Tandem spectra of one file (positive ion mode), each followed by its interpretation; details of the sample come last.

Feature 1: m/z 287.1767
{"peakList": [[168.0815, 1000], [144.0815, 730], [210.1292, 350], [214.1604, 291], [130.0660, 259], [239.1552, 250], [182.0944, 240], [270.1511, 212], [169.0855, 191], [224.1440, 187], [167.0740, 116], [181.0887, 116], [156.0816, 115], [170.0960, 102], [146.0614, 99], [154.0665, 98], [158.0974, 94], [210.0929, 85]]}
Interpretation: Tentatively CCCCCC1NC(C(=O)O)Cc2c1[nH]c1ccccc21 or a related isomer (C17H22N2O2, [M+H]+). RT 4.0 min.
Peak assignments: 130.0660 C9H8N+ (C8H15NO2 lost); 144.0815 C10H10N+ (C7H13NO2 lost); 146.0614 C9H8NO+ (C8H15NO lost); 154.0665 C11H8N+ (C6H15NO2 lost); 156.0816 C11H10N+ (C6H13NO2 lost); 158.0974 C11H12N+ (C6H11NO2 lost); 167.0740 C12H9N+•; 168.0815 C12H10N+ (C5H13NO2 lost); 170.0960 C12H12N+ (C5H11NO2 lost); 181.0887 C13H11N+•; 210.0929 C14H12NO+ (C3H11NO lost); 210.1292 C15H16N+ (C2H7NO2 lost); 214.1604 C15H20N+ (C2H3NO2 lost); 224.1440 C16H18N+ (CH5NO2 lost); 239.1552 C16H19N2+ (CH4O2 lost); 270.1511 C17H20NO2+ (NH3 lost)
Candidates for C17H22N2O2 [M+H]+, with the chance of each: CCCCCC1NC(C(=O)O)Cc2c1[nH]c1ccccc21 39%; none of these 61%

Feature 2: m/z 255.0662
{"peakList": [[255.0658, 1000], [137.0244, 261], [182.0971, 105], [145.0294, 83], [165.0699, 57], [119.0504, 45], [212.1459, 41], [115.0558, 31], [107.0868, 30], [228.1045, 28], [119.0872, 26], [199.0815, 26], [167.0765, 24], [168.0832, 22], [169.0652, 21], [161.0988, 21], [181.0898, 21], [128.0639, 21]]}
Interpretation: Tentatively 7,4'-Dihydroxyflavone, O=c1cc(-c2ccc(O)cc2)oc2cc(O)ccc12 or a related isomer (C15H10O4, [M+H]+). RT 4.0 min.
Peak assignments: 115.0558 C9H7+ (C6H4O4 lost); 119.0504 C8H7O+ (C7H4O3 lost); 137.0244 C7H5O3+ (C8H6O lost); 145.0294 C9H5O2+ (C6H6O2 lost); 165.0699 C13H9+ (C2H2O4 lost); 169.0652 C12H9O+ (C3H2O3 lost); 255.0658 C15H11O4+ precursor
Candidates for C15H10O4 [M+H]+, with the chance of each: 6,4'-Dihydroxyflavone, O=c1cc(-c2ccc(O)cc2)oc2ccc(O)cc12 10%; 7,3'-Dihydroxyflavone, O=c1cc(-c2cccc(O)c2)oc2cc(O)ccc12 7%; 7,4'-Dihydroxyflavone, O=c1cc(-c2ccc(O)cc2)oc2cc(O)ccc12 7%; none of these 76%

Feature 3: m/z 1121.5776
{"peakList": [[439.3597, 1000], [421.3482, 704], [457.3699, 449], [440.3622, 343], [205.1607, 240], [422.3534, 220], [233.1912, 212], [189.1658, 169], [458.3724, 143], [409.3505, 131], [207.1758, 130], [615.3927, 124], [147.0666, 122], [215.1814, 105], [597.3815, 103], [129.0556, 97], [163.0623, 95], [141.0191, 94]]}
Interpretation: Tentatively CC1OC(OC2C(OC3C(OC4CCC5(C)C(CCC6(C)C5CC=C5C7CC(C)(C)C(O)C(OC8OC(CO)C(O)C(O)C8O)C7(C)CCC56C)C4(C)CO)OC(C(=O)O)C(O)C3O)OC(CO)C(O)C2O)C(O)C(O)C1O or a related isomer (C54H88O24, [M+H]+). Class: Prenol lipids. RT 4.0 min.
Peak assignments: 129.0556 C6H9O3+; 141.0191 C6H5O4+; 147.0666 C6H11O4+; 189.1658 C14H21+; 205.1607 C14H21O+; 207.1758 C14H23O+; 215.1814 C16H23+; 233.1912 C16H25O+; 409.3505 C29H45O+; 421.3482 C30H45O+; 439.3597 C30H47O2+; 457.3699 C30H49O3+

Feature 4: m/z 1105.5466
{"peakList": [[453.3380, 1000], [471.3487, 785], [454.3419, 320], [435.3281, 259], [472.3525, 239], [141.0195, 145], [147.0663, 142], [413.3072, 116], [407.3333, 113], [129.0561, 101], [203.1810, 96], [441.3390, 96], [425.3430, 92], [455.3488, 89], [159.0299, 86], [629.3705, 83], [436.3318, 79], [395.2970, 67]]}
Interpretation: Tentatively CC1OC(OC2C(OC3C(OC4CCC5(C)C(CCC6(C)C5CC=C5C7CC(C)(C(=O)OC8OC(CO)C(O)C(O)C8O)CC(O)C7(C)CCC56C)C4(C)CO)OC(C(=O)O)C(O)C3O)OCC(O)C2O)C(O)C(O)C1O or a related isomer (C53H84O24, [M+H]+). RT 4.1 min.
Peak assignments: 129.0561 C6H9O3+; 141.0195 C6H5O4+; 147.0663 C6H11O4+; 159.0299 C6H7O5+; 203.1810 C15H23+; 395.2970 C27H39O2+; 407.3333 C29H43O+; 413.3072 C27H41O3+; 425.3430 C29H45O2+; 435.3281 C30H43O2+; 441.3390 C29H45O3+; 453.3380 C30H45O3+; 471.3487 C30H47O4+; 629.3705 C36H53O9+

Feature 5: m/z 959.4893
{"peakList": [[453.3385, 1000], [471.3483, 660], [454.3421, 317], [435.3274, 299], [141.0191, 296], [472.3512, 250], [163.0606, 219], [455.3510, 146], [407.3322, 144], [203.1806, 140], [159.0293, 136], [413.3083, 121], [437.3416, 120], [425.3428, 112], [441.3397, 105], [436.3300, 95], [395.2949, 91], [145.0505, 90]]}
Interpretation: Tentatively CC1(C)CCC2(C(=O)OC3OC(CO)C(O)C(O)C3O)CCC3(C)C(=CCC4C5(C)CC(O)C(OC6OC(C(=O)O)C(O)C(OC7OCC(O)C(O)C7O)C6O)C(C)(CO)C5CCC43C)C2C1 or a related isomer (C47H74O20, [M+H]+). RT 4.1 min.
Peak assignments: 141.0191 C6H5O4+; 145.0505 C6H9O4+; 159.0293 C6H7O5+; 163.0606 C6H11O5+; 203.1806 C15H23+; 395.2949 C27H39O2+; 407.3322 C29H43O+; 413.3083 C27H41O3+; 425.3428 C29H45O2+; 435.3274 C30H43O2+; 437.3416 C30H45O2+; 441.3397 C29H45O3+; 453.3385 C30H45O3+; 455.3510 C30H47O3+; 471.3483 C30H47O4+
Candidates for C47H74O20 [M+H]+, with the chance of each: CC1(C)CCC2(C(=O)OC3OC(CO)C(O)C(O)C3O)CCC3(C)C(=CCC4C5(C)CC(O)C(OC6OC(C(=O)O)C(O)C(OC7OCC(O)C(O)C7O)C6O)C(C)(CO)C5CCC43C)C2C1 10%; none of these 90%

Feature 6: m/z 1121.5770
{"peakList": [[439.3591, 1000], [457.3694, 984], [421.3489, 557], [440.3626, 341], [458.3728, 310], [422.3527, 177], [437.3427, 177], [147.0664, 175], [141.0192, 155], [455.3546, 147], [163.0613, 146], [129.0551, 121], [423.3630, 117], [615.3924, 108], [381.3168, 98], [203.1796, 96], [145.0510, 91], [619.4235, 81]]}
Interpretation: Tentatively CC1OC(OC2C(OC3C(OC4CCC5(C)C(CCC6(C)C5CC=C5C7CC(C)(C)C(O)C(OC8OC(CO)C(O)C(O)C8O)C7(C)CCC56C)C4(C)CO)OC(C(=O)O)C(O)C3O)OC(CO)C(O)C2O)C(O)C(O)C1O or a related isomer (C54H88O24, [M+H]+). Class: Prenol lipids. RT 4.1 min.
Peak assignments: 129.0551 C6H9O3+; 141.0192 C6H5O4+; 145.0510 C6H9O4+; 147.0664 C6H11O4+; 163.0613 C6H11O5+; 203.1796 C15H23+; 381.3168 C27H41O+; 421.3489 C30H45O+; 423.3630 C30H47O+; 437.3427 C30H45O2+; 439.3591 C30H47O2+; 455.3546 C30H47O3+; 457.3694 C30H49O3+; 619.4235 C36H59O8+

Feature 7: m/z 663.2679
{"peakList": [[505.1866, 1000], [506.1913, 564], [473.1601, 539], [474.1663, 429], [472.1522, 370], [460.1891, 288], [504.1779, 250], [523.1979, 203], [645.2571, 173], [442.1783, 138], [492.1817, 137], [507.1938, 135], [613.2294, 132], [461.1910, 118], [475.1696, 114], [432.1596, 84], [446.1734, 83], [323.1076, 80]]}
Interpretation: Ion formula probably C34H39N4O10+. RT 4.1 min.
Peak assignments: 323.1076 C23H15O2+; 432.1596 C24H22N3O5+; 442.1783 C26H24N3O4+; 446.1734 C25H24N3O5+; 460.1891 C26H26N3O5+; 472.1522 C26H22N3O6+ (C8H17NO4 lost); 474.1663 C26H24N3O6+ (C8H15NO4 lost); 504.1779 C27H26N3O7+ (C7H13NO3 lost); 523.1979 C29H31O9+ (C5H8N4O lost); 613.2294 C33H33N4O8+ (CH6O2 lost); 645.2571 C34H37N4O9+ (H2O lost)

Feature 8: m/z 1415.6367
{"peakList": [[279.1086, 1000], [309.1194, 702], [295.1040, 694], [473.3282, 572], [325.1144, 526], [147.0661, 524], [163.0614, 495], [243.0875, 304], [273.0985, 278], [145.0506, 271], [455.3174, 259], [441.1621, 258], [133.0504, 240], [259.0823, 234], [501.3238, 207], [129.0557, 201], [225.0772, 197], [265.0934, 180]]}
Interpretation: Small ions: 129.0557 C6H9O3+. RT 4.2 min.

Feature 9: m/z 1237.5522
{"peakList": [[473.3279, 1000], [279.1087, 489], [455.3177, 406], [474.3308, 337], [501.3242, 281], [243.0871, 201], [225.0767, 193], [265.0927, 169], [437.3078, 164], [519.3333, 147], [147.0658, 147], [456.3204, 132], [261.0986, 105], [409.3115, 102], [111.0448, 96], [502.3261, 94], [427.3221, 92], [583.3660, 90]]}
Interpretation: C57H89O29+; most likely C57H88O29 as [M+H]+. No structure assigned. Class: Prenol lipids. RT 4.2 min.
Peak assignments: 111.0448 C6H7O2+; 147.0658 C6H11O4+; 225.0767 C11H13O5+; 243.0871 C11H15O6+; 261.0986 C11H17O7+; 265.0927 C10H17O8+; 279.1087 C11H19O8+; 409.3115 C28H41O2+; 427.3221 C28H43O3+; 437.3078 C29H41O3+; 455.3177 C29H43O4+; 473.3279 C29H45O5+; 501.3242 C30H45O6+; 519.3333 C30H47O7+
Candidates for C57H88O29 [M+H]+, with the chance of each: CC1OC(OC2C(OC(=O)C34CCC(C)(C)CC3C3=CCC5C6(C)CC(O)C(OC7OC(C(=O)O)C(O)C(O)C7O)C(C)(C(=O)O)C6CCC5(C)C3(C)CC4O)OCC(O)C2O)C(O)C(O)C1OC1OCC(O)C(OC2OCC(O)(CO)C2O)C1O (in silico) 5%; CC1OC(OC2C(OC(=O)C34CCC(C)(C)CC3C3=CCC5C6(C)CC(O)C(OC7OC(C(=O)O)C(O)C(O)C7O)C(C)(C(=O)O)C6CCC5(C)C3(C)CC4O)OCC(O)C2O)C(O)C(OC2OCC(O)(CO)C2O)C1OC1OCC(O)C(O)C1O 4%; CC1OC(OC2C(OC(=O)C34CCC(C)(C)CC3C3=CCC5C6(C)CC(O)C(OC7OC(C(=O)O)C(O)C(O)C7O)C(C)(C(=O)O)C6CCC5(C)C3(C)CC4O)OCC(O)C2O)C(O)C(OC2OCC(O)C(O)C2O)C1OC1OCC(O)C(O)C1O 3%; none of these 88%

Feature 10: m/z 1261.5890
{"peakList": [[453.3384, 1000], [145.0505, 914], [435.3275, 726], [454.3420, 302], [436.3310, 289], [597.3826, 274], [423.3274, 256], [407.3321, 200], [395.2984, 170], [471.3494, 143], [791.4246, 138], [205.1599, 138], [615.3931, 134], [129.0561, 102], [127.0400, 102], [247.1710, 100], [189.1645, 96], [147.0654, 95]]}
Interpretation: Tentatively Ladyginoside D, CC1(C)CCC2(C(=O)OC3OC(COC4OC(CO)C(OC5OC(CO)C(O)C(O)C5O)C(O)C4O)C(O)C(O)C3O)CCC3(C)C(=CCC4C5(C)CCC(OC6OC(C(=O)O)C(OC7OC(CO)C(O)C(O)C7O)C(O)C6O)C(C)(CO)C5CCC43C)C2C1 or a related isomer (C60H96O30, [M+H-2H2O]+). RT 4.3 min.
Peak assignments: 127.0400 C6H7O3+; 129.0561 C6H9O3+; 145.0505 C6H9O4+; 147.0654 C6H11O4+; 189.1645 C14H21+; 205.1599 C14H21O+; 247.1710 C16H23O2+; 395.2984 C27H39O2+; 407.3321 C29H43O+; 423.3274 C29H43O2+; 435.3275 C30H43O2+; 453.3384 C30H45O3+; 471.3494 C30H47O4+; 791.4246 C42H63O14+

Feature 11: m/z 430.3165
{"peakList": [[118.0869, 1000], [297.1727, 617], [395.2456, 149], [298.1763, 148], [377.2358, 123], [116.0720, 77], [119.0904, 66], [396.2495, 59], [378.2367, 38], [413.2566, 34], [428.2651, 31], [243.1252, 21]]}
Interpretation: Small ions: 118.0869 C5H12NO2+, 116.0720 C5H10NO2+. RT 4.4 min.

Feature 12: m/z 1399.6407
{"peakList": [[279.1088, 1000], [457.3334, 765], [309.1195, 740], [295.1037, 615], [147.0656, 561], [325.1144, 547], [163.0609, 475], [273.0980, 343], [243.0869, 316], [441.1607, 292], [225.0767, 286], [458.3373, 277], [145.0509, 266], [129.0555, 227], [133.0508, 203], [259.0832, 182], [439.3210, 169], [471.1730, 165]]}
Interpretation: Unassigned. RT 4.4 min.

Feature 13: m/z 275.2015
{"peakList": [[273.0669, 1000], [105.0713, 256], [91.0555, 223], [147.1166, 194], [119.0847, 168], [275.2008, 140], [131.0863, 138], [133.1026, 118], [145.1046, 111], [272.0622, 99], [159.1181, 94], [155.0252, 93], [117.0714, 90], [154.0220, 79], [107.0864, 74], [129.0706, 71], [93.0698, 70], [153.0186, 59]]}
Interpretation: Composition C18H27O2+; not identified further. May be an in-source fragment. RT 4.4 min.

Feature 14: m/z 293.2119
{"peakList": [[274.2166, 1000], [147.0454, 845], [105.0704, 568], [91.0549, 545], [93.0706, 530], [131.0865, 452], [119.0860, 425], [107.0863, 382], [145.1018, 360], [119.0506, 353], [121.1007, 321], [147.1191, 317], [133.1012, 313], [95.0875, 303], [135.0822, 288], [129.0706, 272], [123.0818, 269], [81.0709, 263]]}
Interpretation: C18H29O3+; most likely C18H28O3 as [M+H]+. No structure assigned. RT 4.4 min.
Peak assignments: 81.0709 C6H9+; 91.0549 C7H7+; 93.0706 C7H9+; 105.0704 C8H9+ (C10H20O3 lost); 107.0863 C8H11+ (C10H18O3 lost); 119.0506 C8H7O+ (C10H22O2 lost); 119.0860 C9H11+ (C9H18O3 lost); 121.1007 C9H13+ (C9H16O3 lost); 123.0818 C8H11O+ (C10H18O2 lost); 129.0706 C10H9+ (C8H20O3 lost); 131.0865 C10H11+ (C8H18O3 lost); 133.1012 C10H13+ (C8H16O3 lost); 145.1018 C11H13+ (C7H16O3 lost); 147.0454 C9H7O2+ (C9H22O lost)

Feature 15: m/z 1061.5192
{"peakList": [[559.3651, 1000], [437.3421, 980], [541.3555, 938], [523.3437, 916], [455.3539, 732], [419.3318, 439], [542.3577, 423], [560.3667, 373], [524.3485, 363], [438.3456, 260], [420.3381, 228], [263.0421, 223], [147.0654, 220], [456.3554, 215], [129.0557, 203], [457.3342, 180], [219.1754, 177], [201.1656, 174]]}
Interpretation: Ion formula probably C51H81O23+. Class: Steroids and steroid derivatives. RT 4.5 min.
Peak assignments: 129.0557 C6H9O3+; 147.0654 C6H11O4+; 201.1656 C15H21+; 219.1754 C15H23O+; 263.0421 C9H11O9+; 419.3318 C30H43O+; 420.3381 C30H44O+•; 437.3421 C30H45O2+; 455.3539 C30H47O3+; 457.3342 C29H45O4+

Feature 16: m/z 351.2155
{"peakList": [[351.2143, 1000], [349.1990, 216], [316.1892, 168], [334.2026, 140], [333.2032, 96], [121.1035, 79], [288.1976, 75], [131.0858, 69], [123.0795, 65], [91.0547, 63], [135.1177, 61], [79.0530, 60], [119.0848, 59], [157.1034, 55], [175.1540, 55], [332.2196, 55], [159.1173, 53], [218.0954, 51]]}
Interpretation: Small ions: 159.1173 C12H15+, 135.1177 C10H15+, 131.0858 C10H11+, 91.0547 C7H7+. Commonly read as 91.0547 (benzyl or tropylium), though other structures fit. RT 4.5 min.

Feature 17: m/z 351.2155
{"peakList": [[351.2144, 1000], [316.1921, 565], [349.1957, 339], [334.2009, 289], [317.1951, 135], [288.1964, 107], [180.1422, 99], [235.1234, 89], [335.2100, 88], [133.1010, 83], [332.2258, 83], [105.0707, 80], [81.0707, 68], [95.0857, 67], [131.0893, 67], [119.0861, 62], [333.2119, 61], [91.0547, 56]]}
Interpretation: Small ions: 119.0861 C9H11+, 105.0707 C8H9+, 95.0857 C7H11+, 91.0547 C7H7+, 81.0707 C6H9+. RT 4.5 min.

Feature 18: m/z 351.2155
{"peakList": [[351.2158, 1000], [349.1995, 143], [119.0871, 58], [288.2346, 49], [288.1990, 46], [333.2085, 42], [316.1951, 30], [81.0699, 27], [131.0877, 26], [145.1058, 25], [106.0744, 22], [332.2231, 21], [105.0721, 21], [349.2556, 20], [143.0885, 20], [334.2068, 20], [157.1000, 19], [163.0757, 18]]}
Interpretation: Ion formula probably C20H31O5+. RT 4.6 min.

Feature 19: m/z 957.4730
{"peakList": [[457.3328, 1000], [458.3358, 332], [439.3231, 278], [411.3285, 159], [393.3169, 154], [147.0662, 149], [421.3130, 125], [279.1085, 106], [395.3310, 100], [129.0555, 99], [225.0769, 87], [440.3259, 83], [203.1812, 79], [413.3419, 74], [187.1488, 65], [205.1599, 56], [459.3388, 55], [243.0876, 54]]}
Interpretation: Tentatively CC1OC(OC2C(OC(=O)C34CCC(C)(C)CC3C3=CCC5C6(C)CC(O)C(OC7OC(C(=O)O)C(O)C(O)C7O)C(C)(C(=O)O)C6CCC5(C)C3(C)CC4)OCC(O)C2O)C(O)C(O)C1O or a related isomer (C47H72O20, [M+H]+). RT 4.6 min.
Peak assignments: 129.0555 C6H9O3+; 147.0662 C6H11O4+; 187.1488 C14H19+; 203.1812 C15H23+; 205.1599 C14H21O+; 225.0769 C11H13O5+; 243.0876 C11H15O6+; 279.1085 C11H19O8+; 393.3169 C28H41O+; 395.3310 C28H43O+; 411.3285 C28H43O2+; 413.3419 C28H45O2+; 421.3130 C29H41O2+; 439.3231 C29H43O3+; 457.3328 C29H45O4+
Candidates for C47H72O20 [M+H]+, with the chance of each: CC1OC(OC2C(OC(=O)C34CCC(C)(C)CC3C3=CCC5C6(C)CC(O)C(OC7OC(C(=O)O)C(O)C(O)C7O)C(C)(C(=O)O)C6CCC5(C)C3(C)CC4)OCC(O)C2O)C(O)C(O)C1O 41%; Celosin H, CC1(C)CCC2(C(=O)OC3OC(CO)C(O)C(O)C3O)CCC3(C)C(=CCC4C5(C)CC(O)C(OC6OC(C(=O)O)C(O)C(OC7OCC(O)C(O)C7O)C6O)C(C)(C=O)C5CCC43C)C2C1 3%; CC1OC(OC(=O)C23CCC(C)(C)CC2C2=CCC4C5(C)CC(O)C(OC6OC(C(=O)O)C(O)C(O)C6O)C(C)(C(=O)O)C5CCC4(C)C2(C)CC3)C(OC2OCC(O)C(O)C2O)C(O)C1O (in silico) 3%; none of these 53%

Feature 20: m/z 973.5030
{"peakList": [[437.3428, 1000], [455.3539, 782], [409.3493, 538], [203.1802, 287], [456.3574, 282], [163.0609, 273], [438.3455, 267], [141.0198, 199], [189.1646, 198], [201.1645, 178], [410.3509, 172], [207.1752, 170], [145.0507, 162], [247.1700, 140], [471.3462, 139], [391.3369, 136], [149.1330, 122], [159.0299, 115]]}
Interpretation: Tentatively CC1(C)CCC2(C(=O)OC3OC(CO)C(O)C(O)C3O)CCC3(C)C(=CCC4C5(C)CCC(OC6OC(CO)C(O)C(OC7OC(C(=O)O)C(O)C(O)C7O)C6O)C(C)(CO)C5CCC43C)C2C1 or a related isomer (C48H76O20, [M+H]+). RT 4.7 min.
Peak assignments: 141.0198 C6H5O4+; 145.0507 C6H9O4+; 149.1330 C11H17+; 159.0299 C6H7O5+; 163.0609 C6H11O5+; 189.1646 C14H21+; 201.1645 C15H21+; 203.1802 C15H23+; 207.1752 C14H23O+; 247.1700 C16H23O2+; 391.3369 C29H43+; 409.3493 C29H45O+; 437.3428 C30H45O2+; 455.3539 C30H47O3+; 471.3462 C30H47O4+

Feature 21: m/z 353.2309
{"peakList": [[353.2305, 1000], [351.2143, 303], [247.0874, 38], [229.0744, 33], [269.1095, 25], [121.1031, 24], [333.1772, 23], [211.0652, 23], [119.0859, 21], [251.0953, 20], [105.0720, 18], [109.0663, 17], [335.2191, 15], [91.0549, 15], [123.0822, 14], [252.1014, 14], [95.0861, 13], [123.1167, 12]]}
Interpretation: Composition C18H34NaO5+; not identified further. RT 4.7 min.

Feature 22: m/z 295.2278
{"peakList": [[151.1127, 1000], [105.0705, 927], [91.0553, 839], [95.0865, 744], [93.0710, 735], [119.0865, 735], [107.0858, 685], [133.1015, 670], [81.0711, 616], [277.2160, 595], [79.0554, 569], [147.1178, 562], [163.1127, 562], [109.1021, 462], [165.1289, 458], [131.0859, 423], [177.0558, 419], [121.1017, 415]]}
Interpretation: C18H31O3+; most likely C18H30O3 as [M+H]+. No structure assigned. RT 4.7 min.
Peak assignments: 79.0554 C6H7+; 81.0711 C6H9+; 91.0553 C7H7+; 93.0710 C7H9+; 95.0865 C7H11+; 105.0705 C8H9+ (C10H22O3 lost); 107.0858 C8H11+ (C10H20O3 lost); 109.1021 C8H13+ (C10H18O3 lost); 119.0865 C9H11+ (C9H20O3 lost); 121.1017 C9H13+ (C9H18O3 lost); 131.0859 C10H11+ (C8H20O3 lost); 133.1015 C10H13+ (C8H18O3 lost); 147.1178 C11H15+ (C7H16O3 lost); 151.1127 C10H15O+ (C8H16O2 lost); 163.1127 C11H15O+ (C7H16O2 lost); 165.1289 C11H17O+ (C7H14O2 lost); 277.2160 C18H29O2+ (H2O lost)

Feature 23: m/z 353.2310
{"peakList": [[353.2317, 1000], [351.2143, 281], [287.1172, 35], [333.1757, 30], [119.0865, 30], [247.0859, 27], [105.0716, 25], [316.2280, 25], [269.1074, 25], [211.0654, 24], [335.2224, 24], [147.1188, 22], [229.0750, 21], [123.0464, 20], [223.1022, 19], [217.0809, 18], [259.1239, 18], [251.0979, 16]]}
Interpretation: Composition C18H34NaO5+; not identified further. This scan alone may not settle the call. RT 4.7 min.

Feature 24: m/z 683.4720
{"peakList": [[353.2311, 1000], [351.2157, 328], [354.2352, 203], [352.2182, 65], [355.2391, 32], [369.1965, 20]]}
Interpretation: Ion formula probably C36H68NaO10+. RT 4.7 min.
Peak assignments: 353.2311 C18H34NaO5+

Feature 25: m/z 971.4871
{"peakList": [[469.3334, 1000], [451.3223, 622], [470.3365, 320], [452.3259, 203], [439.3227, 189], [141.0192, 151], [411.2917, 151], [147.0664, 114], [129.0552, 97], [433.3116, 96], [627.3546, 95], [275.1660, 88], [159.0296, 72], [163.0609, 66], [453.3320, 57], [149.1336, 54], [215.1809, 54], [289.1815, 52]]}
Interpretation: Tentatively CC1OC(OC2C(OC3C(OC4CCC5(C)C(CCC6(C)C5CC=C5C7CC(C)(C(=O)O)CC(=O)C7(C)CCC56C)C4(C)CO)OC(C(=O)O)C(O)C3O)OC(CO)C(O)C2O)C(O)C(O)C1O or a related isomer (C48H74O20, [M+H]+). Class: Prenol lipids. RT 4.8 min.
Peak assignments: 129.0552 C6H9O3+; 141.0192 C6H5O4+; 147.0664 C6H11O4+; 149.1336 C11H17+; 159.0296 C6H7O5+; 163.0609 C6H11O5+; 215.1809 C16H23+; 275.1660 C17H23O3+; 289.1815 C18H25O3+; 411.2917 C27H39O3+; 433.3116 C30H41O2+; 439.3227 C29H43O3+; 451.3223 C30H43O3+; 469.3334 C30H45O4+; 627.3546 C36H51O9+

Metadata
Study organism: Rhinoceros
Acquired on: maXis
Preparation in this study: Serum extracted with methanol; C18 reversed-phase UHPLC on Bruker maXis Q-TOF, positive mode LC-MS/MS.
Data set: SD Zoo - Rhino serum - 2020
